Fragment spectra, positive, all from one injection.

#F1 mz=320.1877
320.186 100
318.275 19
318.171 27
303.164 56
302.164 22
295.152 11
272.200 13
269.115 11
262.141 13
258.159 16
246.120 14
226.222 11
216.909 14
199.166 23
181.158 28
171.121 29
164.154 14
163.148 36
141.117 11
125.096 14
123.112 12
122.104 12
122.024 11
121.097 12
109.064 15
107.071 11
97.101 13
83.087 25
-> Tentative composition C15H30NO4S+. Observed at 301 s.

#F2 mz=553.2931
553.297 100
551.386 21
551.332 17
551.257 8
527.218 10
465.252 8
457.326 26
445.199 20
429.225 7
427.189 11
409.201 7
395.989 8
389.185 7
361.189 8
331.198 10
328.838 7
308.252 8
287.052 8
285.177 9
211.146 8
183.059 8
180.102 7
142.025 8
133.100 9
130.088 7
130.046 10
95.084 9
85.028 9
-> By mass alone: 133.100 C10H13+, 85.028 C4H5O2+. No confident formula. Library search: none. Observed at 304 s.

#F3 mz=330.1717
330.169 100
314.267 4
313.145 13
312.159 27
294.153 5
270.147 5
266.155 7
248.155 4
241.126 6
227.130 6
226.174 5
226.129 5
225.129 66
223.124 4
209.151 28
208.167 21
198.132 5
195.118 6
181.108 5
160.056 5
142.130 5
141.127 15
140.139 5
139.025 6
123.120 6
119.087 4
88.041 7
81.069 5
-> Mass differences fit NH3 to 313.145, H2O to 312.159, CH2O2 + H2O to 266.155. Formula candidates: C16H28NO4S+ 0.72. Top candidate: [M+H]+ of C16H27NO4S. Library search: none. Observed at 298 s.

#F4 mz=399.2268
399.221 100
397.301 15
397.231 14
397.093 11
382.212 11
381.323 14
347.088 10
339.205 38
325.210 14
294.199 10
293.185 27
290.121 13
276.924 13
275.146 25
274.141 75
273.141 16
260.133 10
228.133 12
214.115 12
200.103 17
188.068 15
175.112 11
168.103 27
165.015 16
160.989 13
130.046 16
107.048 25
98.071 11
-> Mass differences fit C2H4O2 to 339.205. No confident formula. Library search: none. Observed at 303 s.

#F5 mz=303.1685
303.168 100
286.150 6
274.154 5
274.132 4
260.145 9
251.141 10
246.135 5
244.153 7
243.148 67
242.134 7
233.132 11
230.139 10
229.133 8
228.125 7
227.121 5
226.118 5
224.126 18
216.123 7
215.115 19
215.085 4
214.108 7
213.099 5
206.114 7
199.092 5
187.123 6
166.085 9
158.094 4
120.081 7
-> Mass differences fit C2H4O2 to 243.148. Assigned ions: 243.148 C15H19N2O+, 229.133 C14H17N2O+, 224.126 C12H18NO3+, 166.085 C9H12NO2+. C17H23N2O3+; most likely C17H22N2O3 as [M+H]+. No structure assigned. Estimated probability 0.80. Observed at 297 s.

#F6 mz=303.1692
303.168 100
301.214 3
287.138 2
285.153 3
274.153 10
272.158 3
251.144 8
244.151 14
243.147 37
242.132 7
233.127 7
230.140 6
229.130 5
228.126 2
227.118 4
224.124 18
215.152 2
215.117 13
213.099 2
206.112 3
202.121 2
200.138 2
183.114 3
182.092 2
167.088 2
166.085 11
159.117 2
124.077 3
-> Mass differences fit C2H4O2 to 243.147. C17H23N2O3+; most likely C17H22N2O3 as [M+H]+. No structure assigned. Estimated probability 0.83. Observed at 298 s.

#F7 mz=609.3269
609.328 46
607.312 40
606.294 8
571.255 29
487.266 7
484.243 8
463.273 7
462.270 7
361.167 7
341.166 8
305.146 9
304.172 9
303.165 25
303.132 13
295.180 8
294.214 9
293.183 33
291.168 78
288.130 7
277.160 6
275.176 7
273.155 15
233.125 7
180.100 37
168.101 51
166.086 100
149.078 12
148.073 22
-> C33H45N4O7+; most likely C33H44N4O7 as [M+H]+. No structure assigned. Likely class: Tetrapyrroles and derivatives. A better scan would help confirm this. Estimated probability 0.78. Observed at 295 s.
Chance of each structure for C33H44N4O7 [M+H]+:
- CCC1=C(C)C(Cc2[nH]c(Cc3[nH]c(CC4NC(=O)C(C)=C4CCO)c(C)c3CCC(=O)O)c(CCC(=O)O)c2C)NC1=O (0.22)
- CC=C1C(=O)NC(Cc2[nH]c(Cc3[nH]c(=CC4NC(=O)C(C)C4CC)c(=CO)c3CCC(=O)O)c(CCC(=O)O)c2C)C1C (0.03)
- CCC1C(=O)NC(Cc2[nH]c(Cc3[nH]c(C=C4NC(=O)C(C)C4CC)c(C)c3CCC(=O)O)c(CCC(=O)O)c2C)C1=CO (0.03)
- not listed (0.72)

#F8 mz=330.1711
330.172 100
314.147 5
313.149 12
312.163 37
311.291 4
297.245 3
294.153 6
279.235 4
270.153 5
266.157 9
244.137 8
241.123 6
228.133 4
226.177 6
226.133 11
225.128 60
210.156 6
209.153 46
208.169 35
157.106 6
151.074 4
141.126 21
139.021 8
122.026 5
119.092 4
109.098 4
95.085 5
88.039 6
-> Mass differences fit CH2O2 + H2O to 266.157. C16H28NO4S+; most likely C16H27NO4S as [M+H]+. No structure assigned. Likely class: Carboxylic acids and derivatives. Estimated probability 0.89. Observed at 296 s.

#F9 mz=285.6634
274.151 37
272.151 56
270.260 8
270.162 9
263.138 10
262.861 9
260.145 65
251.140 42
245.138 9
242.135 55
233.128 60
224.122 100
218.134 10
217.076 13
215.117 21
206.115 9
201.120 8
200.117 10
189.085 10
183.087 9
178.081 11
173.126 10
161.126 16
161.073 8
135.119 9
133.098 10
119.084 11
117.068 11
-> No confident formula. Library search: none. Observed at 300 s.

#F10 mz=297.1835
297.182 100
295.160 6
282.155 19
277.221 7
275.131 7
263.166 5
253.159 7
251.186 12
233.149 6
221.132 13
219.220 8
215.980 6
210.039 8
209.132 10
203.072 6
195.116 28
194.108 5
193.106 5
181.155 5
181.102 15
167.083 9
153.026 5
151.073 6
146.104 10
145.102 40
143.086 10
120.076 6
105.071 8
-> Tentative composition C20H25O2+. Observed at 299 s.

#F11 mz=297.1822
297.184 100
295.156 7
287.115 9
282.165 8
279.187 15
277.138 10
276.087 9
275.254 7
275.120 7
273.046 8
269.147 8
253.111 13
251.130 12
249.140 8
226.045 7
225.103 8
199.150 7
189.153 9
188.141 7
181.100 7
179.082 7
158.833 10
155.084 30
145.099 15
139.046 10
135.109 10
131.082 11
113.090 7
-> Tentative composition C20H25O2+. A better scan would help confirm this. Observed at 301 s.

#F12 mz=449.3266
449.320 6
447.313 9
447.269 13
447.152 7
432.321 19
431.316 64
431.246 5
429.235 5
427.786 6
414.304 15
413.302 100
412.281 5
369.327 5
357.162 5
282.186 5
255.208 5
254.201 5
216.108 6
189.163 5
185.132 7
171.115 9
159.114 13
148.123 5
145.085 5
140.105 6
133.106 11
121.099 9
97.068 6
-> Mass differences fit H2O to 431.316. Peaks explained: 431.316 C27H43O4+, 413.302 C27H41O3+, 171.115 C13H15+. Tentative composition C27H45O5+. Estimated probability 0.61. Observed at 296 s.
Chance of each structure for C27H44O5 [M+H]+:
- CC(CCCC(C)(O)C(=O)O)C1CCC2C3C(O)C=C4CC(O)CCC4(C)C3CCC12C (0.19)
- not listed (0.81)

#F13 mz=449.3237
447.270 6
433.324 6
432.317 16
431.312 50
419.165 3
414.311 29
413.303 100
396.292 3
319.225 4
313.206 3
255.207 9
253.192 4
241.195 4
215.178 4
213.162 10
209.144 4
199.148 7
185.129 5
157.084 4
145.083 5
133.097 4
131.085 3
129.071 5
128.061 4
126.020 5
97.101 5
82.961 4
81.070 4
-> Mass differences fit H2O to 431.312, 2 H2O to 413.303. Tentatively CC(CCCC(CO)C(=O)O)C1CCC2C3C(O)CC4CC(O)CCC4(C)C3CC(O)C12C or a related isomer (C27H46O6, [M+H-H2O]+). Likely class: Steroids and steroid derivatives. Estimated probability 0.55. Observed at 295 s.

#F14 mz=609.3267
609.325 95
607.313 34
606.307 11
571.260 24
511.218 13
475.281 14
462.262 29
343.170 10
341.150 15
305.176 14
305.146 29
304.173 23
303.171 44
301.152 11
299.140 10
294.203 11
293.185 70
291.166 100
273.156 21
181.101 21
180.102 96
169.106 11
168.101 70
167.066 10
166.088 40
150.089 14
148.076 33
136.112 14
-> C33H45N4O7+; most likely C33H44N4O7 as [M+H]+. No structure assigned. Likely class: Tetrapyrroles and derivatives. A better scan would help confirm this. Estimated probability 0.79. Observed at 294 s.
Chance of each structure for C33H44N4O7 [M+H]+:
- CCC1=C(C)C(Cc2[nH]c(Cc3[nH]c(CC4NC(=O)C(C)=C4CCO)c(C)c3CCC(=O)O)c(CCC(=O)O)c2C)NC1=O (0.22)
- CC=C1C(=O)NC(Cc2[nH]c(Cc3[nH]c(=CC4NC(=O)C(C)C4CC)c(=CO)c3CCC(=O)O)c(CCC(=O)O)c2C)C1C (0.03)
- CCC1C(=O)NC(Cc2[nH]c(Cc3[nH]c(C=C4NC(=O)C(C)C4CC)c(C)c3CCC(=O)O)c(CCC(=O)O)c2C)C1=CO (0.03)
- not listed (0.72)

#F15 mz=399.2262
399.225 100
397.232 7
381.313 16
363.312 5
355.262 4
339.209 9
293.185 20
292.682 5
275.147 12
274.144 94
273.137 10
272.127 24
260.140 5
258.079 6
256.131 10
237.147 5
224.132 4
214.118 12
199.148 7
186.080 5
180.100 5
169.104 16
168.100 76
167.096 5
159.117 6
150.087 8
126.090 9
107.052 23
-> C23H31N2O4+; most likely C23H30N2O4 as [M+H]+. No structure assigned. Estimated probability 0.89. Observed at 300 s.

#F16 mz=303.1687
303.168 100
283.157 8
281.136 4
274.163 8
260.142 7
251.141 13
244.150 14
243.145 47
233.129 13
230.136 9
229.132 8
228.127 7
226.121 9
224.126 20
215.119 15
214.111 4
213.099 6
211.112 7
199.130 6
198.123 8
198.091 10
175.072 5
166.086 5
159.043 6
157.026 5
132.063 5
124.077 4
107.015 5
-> Tentative composition C17H23N2O3+. A better scan would help confirm this. Observed at 296 s.

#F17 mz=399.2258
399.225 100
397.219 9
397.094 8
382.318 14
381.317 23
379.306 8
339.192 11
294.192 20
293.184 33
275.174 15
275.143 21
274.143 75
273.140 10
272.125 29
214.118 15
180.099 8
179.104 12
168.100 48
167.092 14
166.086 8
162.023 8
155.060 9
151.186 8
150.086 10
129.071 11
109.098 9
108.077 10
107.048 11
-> C23H31N2O4+; most likely C23H30N2O4 as [M+H]+. No structure assigned. A better scan would help confirm this. Estimated probability 0.89. Observed at 301 s.

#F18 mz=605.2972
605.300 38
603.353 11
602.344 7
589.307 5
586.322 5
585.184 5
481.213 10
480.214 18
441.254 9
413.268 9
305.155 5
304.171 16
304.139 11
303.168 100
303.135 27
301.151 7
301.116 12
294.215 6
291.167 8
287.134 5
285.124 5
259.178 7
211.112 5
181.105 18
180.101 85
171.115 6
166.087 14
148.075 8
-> C33H41N4O7+; most likely C33H40N4O7 as [M+H]+. No structure assigned. Likely class: Tetrapyrroles and derivatives. A better scan would help confirm this. Estimated probability 0.83. Observed at 292 s.

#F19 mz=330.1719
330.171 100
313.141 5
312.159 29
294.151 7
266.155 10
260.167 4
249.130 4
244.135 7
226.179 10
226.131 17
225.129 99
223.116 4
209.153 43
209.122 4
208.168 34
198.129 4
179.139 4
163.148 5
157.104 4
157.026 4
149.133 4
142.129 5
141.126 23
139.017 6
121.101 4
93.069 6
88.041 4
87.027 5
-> Mass differences fit H2O to 312.159, CH2O2 + H2O to 266.155. C16H28NO4S+; most likely C16H27NO4S as [M+H]+. No structure assigned. Likely class: Carboxylic acids and derivatives. Estimated probability 0.88. Observed at 297 s.

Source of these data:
Sample origin: Mus musculus
Acquired on: maXis
Preparation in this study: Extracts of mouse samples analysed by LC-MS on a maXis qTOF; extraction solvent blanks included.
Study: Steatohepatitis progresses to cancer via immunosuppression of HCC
